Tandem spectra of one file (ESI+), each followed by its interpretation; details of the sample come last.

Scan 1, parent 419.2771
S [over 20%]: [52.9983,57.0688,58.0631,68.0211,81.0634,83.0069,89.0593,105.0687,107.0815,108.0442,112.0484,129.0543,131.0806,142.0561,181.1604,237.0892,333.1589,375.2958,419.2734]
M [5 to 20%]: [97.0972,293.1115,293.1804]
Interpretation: Tentative composition C23H40NaO5+. Another ion of the same compound would help confirm this. Much of the strong signal is not assigned to this ion. Elutes at 3.5 min.

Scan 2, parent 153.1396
S [over 20%]: [55.0555 [C4H7+ loss of C5H10N2],56.0494 [C3H6N+ loss of C6H11N],58.0619,68.0508 [C4H6N+ loss of C5H11N],69.0711 [C5H9+ loss of C4H8N2],95.0607 [C5H7N2+ loss of C4H10],96.0825,97.0864,123.0884,153.1427]
M [5 to 20%]: [54.0337 [C3H4N+ loss of C6H13N],70.0643 [C4H8N+ loss of C5H9N],79.0357,81.9729,98.0821,112.0934,125.1063 [C7H13N2+ loss of C2H4],128.0668,137.0995]
W [up to 5%]: [79.0504]
Interpretation: Composition C9H17N2+; not identified further. A better scan would help confirm this. Elutes at 4.6 min.

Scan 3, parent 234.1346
S [over 20%]: [55.0174 [C3H3O+],57.0340 [C3H5O+],58.0671,60.0801 [C3H10N+],73.0285 [C3H5O2+]]
M [5 to 20%]: [58.0355,59.0755,81.0716,85.0276 [C4H5O2+],105.1083,150.0869]
W [up to 5%]: [61.0117,108.0820,133.0924]
Interpretation: Tentative composition C10H20NO5+. A better scan would help confirm this. Elutes at 4.3 min.
Structure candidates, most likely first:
- C[N+](C)(C)CCOC(=O)C(O)CCC(=O)O as [M]+ (in silico), p=6%
- Hydroxypropionylcarnitine, C[N+](C)(C)CC(CC(=O)[O-])OC(=O)CCO as [M+H]+, p=4%
- something else, p=90%

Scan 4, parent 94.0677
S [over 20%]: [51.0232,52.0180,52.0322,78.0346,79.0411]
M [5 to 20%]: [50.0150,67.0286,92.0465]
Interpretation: Low-mass fragments fit 78.0346 C5H4N+. Elutes at 5.5 min.

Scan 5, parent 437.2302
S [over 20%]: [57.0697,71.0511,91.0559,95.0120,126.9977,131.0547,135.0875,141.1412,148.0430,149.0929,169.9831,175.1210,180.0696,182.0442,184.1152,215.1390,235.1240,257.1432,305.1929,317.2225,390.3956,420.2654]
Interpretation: Low-mass fragments fit 57.0697 C4H9+. Elutes at 3.3 min.

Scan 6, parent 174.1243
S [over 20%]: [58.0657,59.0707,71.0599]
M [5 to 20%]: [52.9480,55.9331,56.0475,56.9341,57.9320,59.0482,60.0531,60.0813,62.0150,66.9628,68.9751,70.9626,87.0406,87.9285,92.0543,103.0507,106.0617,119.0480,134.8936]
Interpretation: Low-mass fragments fit 71.0599 C3H7N2+, 60.0813 C3H10N+, 59.0482 C3H7O+, 58.0657 C3H8N+. Elutes at 7.0 min.

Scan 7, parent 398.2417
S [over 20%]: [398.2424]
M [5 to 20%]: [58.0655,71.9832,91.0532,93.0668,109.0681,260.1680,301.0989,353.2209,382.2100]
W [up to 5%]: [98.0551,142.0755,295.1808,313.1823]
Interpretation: Losses from the precursor: CH3NO to 353.2209. Low-mass fragments fit 58.0655 C3H8N+. Elutes at 5.1 min.

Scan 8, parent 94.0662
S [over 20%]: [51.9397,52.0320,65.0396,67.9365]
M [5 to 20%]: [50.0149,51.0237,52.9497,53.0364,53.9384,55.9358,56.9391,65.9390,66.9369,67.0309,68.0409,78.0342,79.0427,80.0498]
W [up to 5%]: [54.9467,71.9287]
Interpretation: Low-mass fragments fit 80.0498 C5H6N+, 78.0342 C5H4N+, 65.0396 C5H5+, 51.0237 C4H3+. Elutes at 6.5 min.

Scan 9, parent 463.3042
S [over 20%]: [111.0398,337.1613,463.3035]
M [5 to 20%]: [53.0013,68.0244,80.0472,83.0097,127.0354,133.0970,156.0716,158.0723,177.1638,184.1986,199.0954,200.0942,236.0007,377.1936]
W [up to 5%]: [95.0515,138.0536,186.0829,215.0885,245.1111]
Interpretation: C27H43O6+; most likely C27H42O6 as [M+H]+. No structure assigned. Elutes at 3.5 min.

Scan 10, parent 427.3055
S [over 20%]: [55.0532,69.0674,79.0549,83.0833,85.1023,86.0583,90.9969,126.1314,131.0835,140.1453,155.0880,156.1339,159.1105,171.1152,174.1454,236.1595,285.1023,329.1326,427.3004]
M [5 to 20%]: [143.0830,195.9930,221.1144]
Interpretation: Low-mass fragments fit 85.1023 C6H13+, 79.0549 C6H7+, 55.0532 C4H7+. Elutes at 4.0 min.

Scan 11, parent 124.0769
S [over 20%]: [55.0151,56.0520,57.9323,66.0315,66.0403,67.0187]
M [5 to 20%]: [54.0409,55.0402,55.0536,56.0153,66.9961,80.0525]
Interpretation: Losses from the precursor: C5H8 to 56.0153. Low-mass fragments fit 67.0187 C4H3O+, 55.0536 C4H7+. Elutes at 6.0 min.

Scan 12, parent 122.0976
S [over 20%]: [53.0376 [C4H5+ loss of C4H7N],55.9331,60.9856,67.9353,77.0390 [C6H5+ loss of C2H7N],79.0533 [C6H7+ loss of C2H5N],92.0481 [C6H6N+ loss of C2H6],106.0643 [C7H8N+ loss of CH4],120.0808]
M [5 to 20%]: [51.0219 [C4H3+ loss of C4H9N],51.9380,52.9468,54.0425,55.0523,60.9485,62.9889,67.0277,67.0416,78.0330 [C5H4N+ loss of C3H8],81.9366,107.0764,108.0668]
Interpretation: Tentative composition C8H12N+. Elutes at 7.0 min.

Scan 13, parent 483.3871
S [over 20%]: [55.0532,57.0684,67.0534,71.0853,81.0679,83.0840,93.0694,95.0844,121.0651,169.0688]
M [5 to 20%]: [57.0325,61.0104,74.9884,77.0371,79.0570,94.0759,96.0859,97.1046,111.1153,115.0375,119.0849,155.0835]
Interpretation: Low-mass fragments fit 111.1153 C8H15+, 83.0840 C6H11+, 71.0853 C5H11+, 57.0684 C4H9+, 57.0325 C3H5O+, 55.0532 C4H7+. Elutes at 4.4 min.

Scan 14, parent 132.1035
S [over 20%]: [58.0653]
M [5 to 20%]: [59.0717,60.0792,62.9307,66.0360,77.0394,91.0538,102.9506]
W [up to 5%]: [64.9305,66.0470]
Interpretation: Low-mass fragments fit 58.0653 C3H8N+. Elutes at 5.3 min.

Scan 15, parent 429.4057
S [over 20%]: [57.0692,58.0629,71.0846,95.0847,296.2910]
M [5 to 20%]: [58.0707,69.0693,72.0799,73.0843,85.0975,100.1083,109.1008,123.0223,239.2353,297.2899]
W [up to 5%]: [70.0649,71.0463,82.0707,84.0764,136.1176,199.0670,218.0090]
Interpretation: Low-mass fragments fit 72.0799 C4H10N+, 71.0846 C5H11+, 69.0693 C5H9+, 57.0692 C4H9+. Elutes at 3.2 min.

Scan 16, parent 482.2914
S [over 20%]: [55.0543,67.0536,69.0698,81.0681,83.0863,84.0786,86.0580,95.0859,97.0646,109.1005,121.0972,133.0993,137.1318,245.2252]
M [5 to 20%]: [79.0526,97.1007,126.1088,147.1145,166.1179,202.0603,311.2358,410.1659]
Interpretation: Low-mass fragments fit 97.1007 C7H13+, 95.0859 C7H11+, 83.0863 C6H11+, 69.0698 C5H9+, 55.0543 C4H7+. Elutes at 4.0 min.

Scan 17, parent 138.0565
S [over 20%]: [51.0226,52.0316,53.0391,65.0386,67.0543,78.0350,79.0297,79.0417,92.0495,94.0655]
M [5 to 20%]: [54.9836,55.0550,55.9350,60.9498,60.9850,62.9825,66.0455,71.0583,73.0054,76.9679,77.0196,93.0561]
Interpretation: Losses from the precursor: C2H4O2 to 78.0350. Low-mass fragments fit 94.0655 C6H8N+, 92.0495 C6H6N+, 67.0543 C5H7+, 65.0386 C5H5+, 55.0550 C4H7+, 53.0391 C4H5+. Elutes at 3.1 min.

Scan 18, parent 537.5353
S [over 20%]: [282.2766 [C18H36NO+],283.2805]
M [5 to 20%]: [61.0764 [C2H9N2+],89.0581,281.3005]
W [up to 5%]: [310.3061]
Interpretation: Tentatively N-[2-(hexadecanoylamino)ethyl]hexadecanamide, CCCCCCCCCCCCCCCC(=O)NCCNC(=O)CCCCCCCCCCCCCCC or a related isomer (C34H68N2O2, [M+H]+). A better scan would help confirm this. Elutes at 5.1 min.
Structure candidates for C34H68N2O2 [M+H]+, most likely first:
- N-[2-(hexadecanoylamino)ethyl]hexadecanamide, CCCCCCCCCCCCCCCC(=O)NCCNC(=O)CCCCCCCCCCCCCCC, p=70%
- something else, p=30%

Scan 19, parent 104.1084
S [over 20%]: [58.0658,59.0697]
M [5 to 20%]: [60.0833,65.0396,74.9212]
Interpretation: Losses from the precursor: C2H6O to 58.0658. Low-mass fragments fit 58.0658 C3H8N+. Elutes at 6.0 min.

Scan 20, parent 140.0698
S [over 20%]: [54.0349 [C3H4N+ loss of C4H6O2],55.0542 [C4H7+ loss of C3H3NO2],56.0487 [C3H6N+ loss of C4H4O2],56.9635,57.9882,62.9835,80.0484 [C5H6N+ loss of C2H4O2],81.0592,87.0228,128.0616]
M [5 to 20%]: [63.0224 [C5H3+ loss of C2H7NO2],69.0563,115.0572]
Interpretation: C7H10NO2+; most likely C7H9NO2 as [M+H]+. No structure assigned. Elutes at 3.4 min.

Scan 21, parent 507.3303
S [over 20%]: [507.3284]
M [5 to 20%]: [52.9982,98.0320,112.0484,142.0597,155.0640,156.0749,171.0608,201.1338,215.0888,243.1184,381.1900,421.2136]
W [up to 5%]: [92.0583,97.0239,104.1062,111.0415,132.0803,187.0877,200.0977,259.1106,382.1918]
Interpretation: Low-mass fragments fit 142.0597 C5H8N3O2+, 104.1062 C5H14NO+. Elutes at 3.5 min.

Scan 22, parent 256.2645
S [over 20%]: [55.0530 [C4H7+],57.0694 [C4H9+],60.0462,71.0489 [C4H7O+],88.0738]
M [5 to 20%]: [54.0340 [C3H4N+],55.0246,58.0740,69.0318,69.0690 [C5H9+],70.0621,71.0832,72.0424,93.0689 [C7H9+],97.0809,108.0439,131.0912,187.1053,187.8642]
W [up to 5%]: [83.0879,102.0876,190.0165]
Interpretation: C16H34NO+; most likely C16H33NO as [M+H]+. No structure assigned. Elutes at 4.1 min.

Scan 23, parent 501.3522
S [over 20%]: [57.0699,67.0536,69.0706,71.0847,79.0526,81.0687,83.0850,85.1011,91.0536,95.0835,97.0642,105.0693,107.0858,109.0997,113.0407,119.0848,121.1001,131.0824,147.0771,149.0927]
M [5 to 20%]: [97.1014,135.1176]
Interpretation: Low-mass fragments fit 135.1176 C10H15+, 107.0858 C8H11+, 97.1014 C7H13+, 85.1011 C6H13+, 83.0850 C6H11+, 71.0847 C5H11+, 69.0706 C5H9+, 57.0699 C4H9+. Elutes at 4.9 min.

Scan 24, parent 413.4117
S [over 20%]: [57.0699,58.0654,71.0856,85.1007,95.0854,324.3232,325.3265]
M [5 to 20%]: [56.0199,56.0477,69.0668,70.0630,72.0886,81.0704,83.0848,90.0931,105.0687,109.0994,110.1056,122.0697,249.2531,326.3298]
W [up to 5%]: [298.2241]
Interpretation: Low-mass fragments fit 95.0854 C7H11+, 85.1007 C6H13+, 83.0848 C6H11+, 81.0704 C6H9+, 71.0856 C5H11+, 58.0654 C3H8N+, 57.0699 C4H9+. Elutes at 3.6 min.

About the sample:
Organism listed for the study: Marine sponges, algae and tunicates
Study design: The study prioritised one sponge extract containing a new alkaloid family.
Method: UPLC-QTOF MS/MS, Agilent 6545
Extract: n-BuOH partition of EtOH extract
Material: marine sponge n-BuOH extract
Data set: Marine Specimens Lab
